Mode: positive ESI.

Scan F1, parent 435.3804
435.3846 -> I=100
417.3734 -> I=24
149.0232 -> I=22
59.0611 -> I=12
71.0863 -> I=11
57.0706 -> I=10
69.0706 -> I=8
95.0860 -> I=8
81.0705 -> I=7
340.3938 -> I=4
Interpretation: By mass alone: 149.0232 C8H5O3+, 95.0860 C7H11+, 81.0705 C6H9+. Formula: undetermined. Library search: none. tR 606 s.

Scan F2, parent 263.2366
263.2359 -> I=100 precursor
245.2258 -> I=49
81.0704 -> I=45 C6H9+
95.0859 -> I=42 C7H11+
67.0550 -> I=37 C5H7+
109.1016 -> I=31 C8H13+
93.0701 -> I=23 C7H9+
133.1012 -> I=20 C10H13+
121.1013 -> I=19 C9H13+
123.1171 -> I=18 C9H15+
Interpretation: The ion is C18H31O+. Class: Fatty Acyls. tR 609 s.

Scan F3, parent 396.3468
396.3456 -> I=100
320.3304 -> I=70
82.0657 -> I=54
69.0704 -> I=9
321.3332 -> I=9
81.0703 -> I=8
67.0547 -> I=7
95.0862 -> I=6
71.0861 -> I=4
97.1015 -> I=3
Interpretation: By mass alone: 97.1015 C7H13+, 95.0862 C7H11+, 82.0657 C5H8N+, 81.0703 C6H9+, 71.0861 C5H11+, 69.0704 C5H9+, 67.0547 C5H7+. Formula: undetermined. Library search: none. tR 608 s.

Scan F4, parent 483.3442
483.3427 -> I=100 precursor
71.0861 -> I=12 C5H11+
129.0545 -> I=10 C6H9O3+
92.0234 -> I=9
57.0706 -> I=9 C4H9+
85.1014 -> I=7 C6H13+
101.0599 -> I=6 C5H9O2+
59.0610 -> I=6
200.2011 -> I=6
111.0441 -> I=5 C6H7O2+
Interpretation: Likely formula C29H48O4 ([M+Na]+, ion C29H48NaO4+). Class: Benzene and substituted derivatives. This ion alone may not settle the call. tR 606 s.

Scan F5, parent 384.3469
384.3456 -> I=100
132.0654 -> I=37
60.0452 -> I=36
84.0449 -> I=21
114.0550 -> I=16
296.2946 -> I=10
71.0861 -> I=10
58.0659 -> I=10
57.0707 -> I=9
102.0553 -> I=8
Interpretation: By mass alone: 132.0654 C5H10NO3+, 114.0550 C5H8NO2+, 102.0553 C4H8NO2+, 84.0449 C4H6NO+, 71.0861 C5H11+. Formula: undetermined. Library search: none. tR 610 s.

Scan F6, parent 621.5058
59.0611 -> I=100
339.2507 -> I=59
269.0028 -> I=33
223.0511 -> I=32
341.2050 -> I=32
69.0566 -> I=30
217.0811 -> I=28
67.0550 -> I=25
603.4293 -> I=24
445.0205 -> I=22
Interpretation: Formula: undetermined. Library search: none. tR 609 s.

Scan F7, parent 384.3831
384.3833 -> I=100 precursor
60.0451 -> I=35 C2H6NO+
298.3094 -> I=20
132.0653 -> I=18
84.0449 -> I=14 C4H6NO+
71.0861 -> I=14 C5H11+
58.0659 -> I=13 C3H8N+
296.2947 -> I=13 C19H38NO+ (loss of C5H12O)
57.0707 -> I=13 C4H9+
103.0754 -> I=10 C5H11O2+
Interpretation: Likely formula C24H49NO2 ([M+H]+, ion C24H50NO2+). tR 607 s.

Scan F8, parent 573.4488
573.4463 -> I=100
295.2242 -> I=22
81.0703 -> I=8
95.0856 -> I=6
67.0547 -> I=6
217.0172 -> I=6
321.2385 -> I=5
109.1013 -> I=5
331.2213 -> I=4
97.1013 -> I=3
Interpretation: By mass alone: 109.1013 C8H13+, 97.1013 C7H13+, 95.0856 C7H11+, 81.0703 C6H9+, 67.0547 C5H7+. Formula: undetermined. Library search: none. tR 605 s.

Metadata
Source: Homo sapiens
Acquired on: Q-Exactive MS
Study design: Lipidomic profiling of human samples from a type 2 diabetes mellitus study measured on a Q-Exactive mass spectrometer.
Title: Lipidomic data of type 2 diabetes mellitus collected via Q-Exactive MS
